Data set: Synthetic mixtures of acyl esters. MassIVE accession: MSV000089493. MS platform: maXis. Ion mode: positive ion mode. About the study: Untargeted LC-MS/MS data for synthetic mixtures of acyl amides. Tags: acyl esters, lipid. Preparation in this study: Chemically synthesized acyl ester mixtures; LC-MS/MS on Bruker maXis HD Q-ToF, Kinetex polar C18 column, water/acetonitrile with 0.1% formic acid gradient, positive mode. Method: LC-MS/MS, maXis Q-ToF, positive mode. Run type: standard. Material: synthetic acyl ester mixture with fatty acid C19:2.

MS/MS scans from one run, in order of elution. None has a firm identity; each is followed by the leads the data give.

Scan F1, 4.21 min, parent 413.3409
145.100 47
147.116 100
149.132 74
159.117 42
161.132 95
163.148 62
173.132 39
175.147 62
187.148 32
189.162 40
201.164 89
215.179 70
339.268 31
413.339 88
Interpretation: Best ion formula, uncertain: C28H45O2+. This scan alone may not settle the call. Confidence 0.85.
Annotated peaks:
- m/z 159.117 C12H15+
- m/z 173.132 C13H17+
- m/z 187.148 C14H19+
- m/z 201.164 C15H21+
- m/z 215.179 C16H23+ (loss of C12H22O2)
- m/z 339.268 C24H35O+ (loss of C4H10O)
- m/z 413.339 precursor

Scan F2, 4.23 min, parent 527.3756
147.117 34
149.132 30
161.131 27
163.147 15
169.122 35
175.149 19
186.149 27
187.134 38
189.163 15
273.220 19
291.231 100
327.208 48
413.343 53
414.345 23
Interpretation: Low-mass fragments fit 169.122 C10H17O2+. Formula: undetermined. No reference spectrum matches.

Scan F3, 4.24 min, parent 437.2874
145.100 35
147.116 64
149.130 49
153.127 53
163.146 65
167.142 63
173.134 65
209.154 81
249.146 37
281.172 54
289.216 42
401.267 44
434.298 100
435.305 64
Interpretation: Ion C23H42NaO6+, likely [M+Na]+ of C23H42O6; structure open. This scan alone may not settle the call. Confidence 0.91.
Annotated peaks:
- m/z 209.154 C13H21O2+
- m/z 249.146 C13H22NaO3+ (loss of C10H20O3)
- m/z 281.172 C14H26NaO4+ (loss of C9H16O2)

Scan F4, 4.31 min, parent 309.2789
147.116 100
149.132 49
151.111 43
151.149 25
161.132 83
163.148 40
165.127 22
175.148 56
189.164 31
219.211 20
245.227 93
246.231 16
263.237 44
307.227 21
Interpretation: Tentatively the lipid FA 18:2 ethyl ester (C20H36O2, [M+H]+). Confidence 0.60.
Annotated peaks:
- m/z 165.127 C11H17O+ (loss of C9H20O)
- m/z 219.211 C16H27+ (loss of C4H10O2)
- m/z 245.227 C18H29+ (loss of C2H8O2)
- m/z 263.237 C18H31O+ (loss of C2H6O)

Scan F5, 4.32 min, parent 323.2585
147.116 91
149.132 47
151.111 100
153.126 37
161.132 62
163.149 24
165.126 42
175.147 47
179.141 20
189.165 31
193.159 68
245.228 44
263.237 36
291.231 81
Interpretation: Ion C20H35O3+, likely [M+H]+ of C20H34O3; structure open. Confidence 0.73.
Annotated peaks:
- m/z 165.126 C11H17O+ (loss of C9H18O2)
- m/z 193.159 C13H21O+ (loss of C7H14O2)
- m/z 263.237 C18H31O+ (loss of C2H4O2)

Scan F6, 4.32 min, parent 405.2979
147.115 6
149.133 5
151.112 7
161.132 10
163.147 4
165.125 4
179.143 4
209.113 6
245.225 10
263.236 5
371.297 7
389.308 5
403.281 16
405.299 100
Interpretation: Best ion formula, uncertain: C25H41O4+. This scan alone may not settle the call.

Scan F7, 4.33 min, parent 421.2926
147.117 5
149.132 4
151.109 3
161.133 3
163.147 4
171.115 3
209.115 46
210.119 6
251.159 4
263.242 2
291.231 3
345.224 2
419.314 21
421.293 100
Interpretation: Best ion formula, uncertain: C23H42NaO5+. Confidence 0.57.
Annotated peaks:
- m/z 209.115 C10H18NaO3+
- m/z 421.293 precursor
Ranked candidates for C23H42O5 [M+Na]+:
- 0.10 diethyl 2,2,14,14-tetramethyl-8-oxopentadecanedioate, CCOC(=O)C(C)(C)CCCCCC(=O)CCCCCC(C)(C)C(=O)OCC
- 0.04 CCCCCCCCCC(=O)OCC(C)OC(=O)CCC(=O)CCCCCC (in silico)
- 0.86 not listed

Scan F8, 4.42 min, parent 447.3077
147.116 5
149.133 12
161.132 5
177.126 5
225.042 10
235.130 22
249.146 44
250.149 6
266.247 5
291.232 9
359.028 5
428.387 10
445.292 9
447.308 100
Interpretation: Formula: undetermined. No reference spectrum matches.

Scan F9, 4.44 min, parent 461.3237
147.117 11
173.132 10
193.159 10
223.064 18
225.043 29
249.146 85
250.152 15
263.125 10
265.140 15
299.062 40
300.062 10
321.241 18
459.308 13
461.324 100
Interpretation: Best ion formula, uncertain: C26H46NaO5+. Another ion of the same compound would help confirm this. Confidence 0.74.
Annotated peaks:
- m/z 173.132 C13H17+
- m/z 193.159 C13H21O+
- m/z 249.146 C13H22NaO3+
- m/z 263.125 C13H20NaO4+ (loss of C13H26O)
- m/z 265.140 C13H22NaO4+ (loss of C13H24O)
- m/z 461.324 precursor

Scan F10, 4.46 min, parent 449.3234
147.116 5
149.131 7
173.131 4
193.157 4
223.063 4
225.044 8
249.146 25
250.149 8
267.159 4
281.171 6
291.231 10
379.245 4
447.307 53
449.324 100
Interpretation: Formula: undetermined. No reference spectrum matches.

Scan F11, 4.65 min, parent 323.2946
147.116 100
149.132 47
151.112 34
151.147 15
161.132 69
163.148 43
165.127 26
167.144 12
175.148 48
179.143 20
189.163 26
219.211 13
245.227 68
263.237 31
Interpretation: Tentatively the lipid FA 18:2 ester of isopropanol (C21H38O2, [M+H]+). Confidence 0.63.
Annotated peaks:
- m/z 151.147 C11H19+ (loss of C10H20O2)
- m/z 165.127 C11H17O+ (loss of C10H22O)
- m/z 179.143 C12H19O+ (loss of C9H20O)
- m/z 219.211 C16H27+ (loss of C5H12O2)
- m/z 245.227 C18H29+ (loss of C3H10O2)
- m/z 263.237 C18H31O+ (loss of C3H8O)

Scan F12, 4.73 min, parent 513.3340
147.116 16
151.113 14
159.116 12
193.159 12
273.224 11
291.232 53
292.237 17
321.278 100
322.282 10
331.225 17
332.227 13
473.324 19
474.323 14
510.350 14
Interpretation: Low-mass fragments fit 159.116 C12H15+. Formula: undetermined. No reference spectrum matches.

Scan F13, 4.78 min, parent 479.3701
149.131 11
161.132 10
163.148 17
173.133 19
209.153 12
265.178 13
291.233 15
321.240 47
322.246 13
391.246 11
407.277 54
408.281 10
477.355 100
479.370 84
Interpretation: Low-mass fragments fit 173.133 C13H17+. Formula: undetermined. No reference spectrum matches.

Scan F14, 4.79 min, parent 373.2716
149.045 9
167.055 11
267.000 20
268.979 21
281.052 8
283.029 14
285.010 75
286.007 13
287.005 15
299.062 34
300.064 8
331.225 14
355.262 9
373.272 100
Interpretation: Low-mass fragments fit 149.045 C6H5N4O+. Formula: undetermined. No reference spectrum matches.

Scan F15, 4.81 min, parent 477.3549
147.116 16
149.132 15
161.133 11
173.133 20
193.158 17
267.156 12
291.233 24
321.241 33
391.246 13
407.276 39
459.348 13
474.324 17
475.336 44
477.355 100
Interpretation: Low-mass fragments fit 173.133 C13H17+. Ranked ion formulas (unconfirmed): C27H50NaO5+ (67% of fragment height). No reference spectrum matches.

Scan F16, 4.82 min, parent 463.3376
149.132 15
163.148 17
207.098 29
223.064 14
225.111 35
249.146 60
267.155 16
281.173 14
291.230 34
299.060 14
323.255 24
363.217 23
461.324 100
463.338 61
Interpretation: Formula: undetermined. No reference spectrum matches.

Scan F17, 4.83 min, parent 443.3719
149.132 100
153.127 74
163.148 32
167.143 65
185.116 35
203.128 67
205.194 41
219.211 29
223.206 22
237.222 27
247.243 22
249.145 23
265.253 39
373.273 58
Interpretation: Best ion formula, uncertain: C26H51O5+. This scan alone may not settle the call. Confidence 0.78.
Annotated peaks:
- m/z 167.143 C11H19O+
- m/z 185.116 C10H17O3+
- m/z 203.128 C10H19O4+
- m/z 205.194 C15H25+
- m/z 219.211 C16H27+
- m/z 223.206 C15H27O+
- m/z 237.222 C16H29O+
- m/z 265.253 C18H33O+ (loss of C8H18O4)
Ranked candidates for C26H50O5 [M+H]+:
- 0.10 2-(12-hydroxyoctadecanoyloxy)octanoic acid, CCCCCCC(O)CCCCCCCCCCC(=O)OC(CCCCCC)C(=O)O
- 0.90 not listed

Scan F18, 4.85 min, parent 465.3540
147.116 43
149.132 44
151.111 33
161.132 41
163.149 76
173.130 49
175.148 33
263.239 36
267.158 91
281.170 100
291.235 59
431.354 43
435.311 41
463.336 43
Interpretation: Best ion formula, uncertain: C26H50NaO5+. Another ion of the same compound would help confirm this.

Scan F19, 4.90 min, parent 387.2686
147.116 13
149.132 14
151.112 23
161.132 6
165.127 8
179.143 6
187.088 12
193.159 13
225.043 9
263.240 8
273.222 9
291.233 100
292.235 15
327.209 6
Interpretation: Formula: undetermined. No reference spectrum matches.

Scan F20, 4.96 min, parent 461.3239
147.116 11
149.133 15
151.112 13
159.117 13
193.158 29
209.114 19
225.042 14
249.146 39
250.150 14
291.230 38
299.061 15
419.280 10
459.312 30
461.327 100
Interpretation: Formula: undetermined. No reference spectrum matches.

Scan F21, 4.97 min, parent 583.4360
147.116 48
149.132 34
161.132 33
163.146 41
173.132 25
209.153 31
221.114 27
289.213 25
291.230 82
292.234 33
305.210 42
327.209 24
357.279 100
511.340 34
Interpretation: Best ion formula, uncertain: C37H59O5+. Confidence 0.83.
Annotated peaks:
- m/z 173.132 C13H17+
- m/z 209.153 C13H21O2+
- m/z 305.210 C19H29O3+
- m/z 357.279 C24H37O2+
- m/z 511.340 C32H47O5+ (loss of C5H12)

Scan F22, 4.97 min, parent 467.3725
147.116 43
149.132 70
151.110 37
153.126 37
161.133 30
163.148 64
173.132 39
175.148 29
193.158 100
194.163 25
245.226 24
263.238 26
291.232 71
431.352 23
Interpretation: Best ion formula, uncertain: C28H51O5+. Confidence 0.71.
Annotated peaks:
- m/z 173.132 C13H17+
- m/z 193.158 C13H21O+
- m/z 245.226 C18H29+
- m/z 431.352 C28H47O3+ (loss of 2 H2O)

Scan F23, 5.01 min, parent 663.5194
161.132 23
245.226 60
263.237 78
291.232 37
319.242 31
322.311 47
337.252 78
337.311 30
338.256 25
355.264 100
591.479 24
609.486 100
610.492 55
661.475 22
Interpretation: Best ion formula, uncertain: C40H71O7+. Confidence 0.83.
Annotated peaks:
- m/z 245.226 C18H29+
- m/z 263.237 C18H31O+
- m/z 319.242 C24H31+
- m/z 337.252 C24H33O+
- m/z 337.311 C22H41O2+
- m/z 355.264 C24H35O2+
- m/z 591.479 C40H63O3+ (loss of H8O4)
- m/z 609.486 C40H65O4+ (loss of 3 H2O)
- m/z 610.492 C40H66O4+•

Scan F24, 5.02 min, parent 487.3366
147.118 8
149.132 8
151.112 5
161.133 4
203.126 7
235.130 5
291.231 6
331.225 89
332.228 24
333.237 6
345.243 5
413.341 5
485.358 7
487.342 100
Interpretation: Formula: undetermined. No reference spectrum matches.

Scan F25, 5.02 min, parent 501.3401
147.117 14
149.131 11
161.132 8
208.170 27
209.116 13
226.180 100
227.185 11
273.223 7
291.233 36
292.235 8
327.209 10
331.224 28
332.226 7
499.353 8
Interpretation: Formula: undetermined. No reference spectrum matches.

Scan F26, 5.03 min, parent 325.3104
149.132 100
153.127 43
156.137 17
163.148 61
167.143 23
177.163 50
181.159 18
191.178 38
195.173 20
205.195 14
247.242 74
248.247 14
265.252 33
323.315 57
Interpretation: Ion C21H41O2+, likely [M+H]+ of C21H40O2; structure open. Likely class: Fatty Acyls. Confidence 0.89.
Annotated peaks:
- m/z 167.143 C11H19O+ (loss of C10H22O)
- m/z 177.163 C13H21+ (loss of C8H20O2)
- m/z 181.159 C12H21O+ (loss of C9H20O)
- m/z 195.173 C13H23O+ (loss of C8H18O)
- m/z 247.242 C18H31+ (loss of C3H10O2)
- m/z 265.252 C18H33O+ (loss of C3H8O)

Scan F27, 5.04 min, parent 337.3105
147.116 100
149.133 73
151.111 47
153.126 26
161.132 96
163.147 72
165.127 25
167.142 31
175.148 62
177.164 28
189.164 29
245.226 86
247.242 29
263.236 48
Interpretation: Ion C22H41O2+, likely [M+H]+ of C22H40O2; structure open. Likely class: Fatty Acyls. Confidence 0.96.
Annotated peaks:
- m/z 165.127 C11H17O+ (loss of C11H24O)
- m/z 167.142 C11H19O+ (loss of C11H22O)
- m/z 177.164 C13H21+ (loss of C9H20O2)
- m/z 247.242 C18H31+ (loss of C4H10O2)
- m/z 263.236 C18H31O+ (loss of C4H10O)

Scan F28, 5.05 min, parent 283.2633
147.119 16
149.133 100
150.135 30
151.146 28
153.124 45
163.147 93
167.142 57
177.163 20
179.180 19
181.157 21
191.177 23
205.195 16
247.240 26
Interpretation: Ion formula C18H35O2+; adduct and structure open. This scan alone may not settle the call. Some main peaks are unassigned, so the spectrum may be mixed.

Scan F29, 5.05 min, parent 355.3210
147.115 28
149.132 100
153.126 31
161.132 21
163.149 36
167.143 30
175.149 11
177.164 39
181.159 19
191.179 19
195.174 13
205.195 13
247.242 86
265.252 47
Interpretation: Ion C22H43O3+, likely [M+H]+ of C22H42O3; structure open. Likely class: Fatty Acyls. Confidence 0.81.
Annotated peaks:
- m/z 167.143 C11H19O+ (loss of C11H24O2)
- m/z 177.164 C13H21+ (loss of C9H22O3)
- m/z 181.159 C12H21O+ (loss of C10H22O2)
- m/z 191.179 C14H23+ (loss of C8H20O3)
- m/z 195.174 C13H23O+ (loss of C9H20O2)
- m/z 265.252 C18H33O+ (loss of C4H10O2)
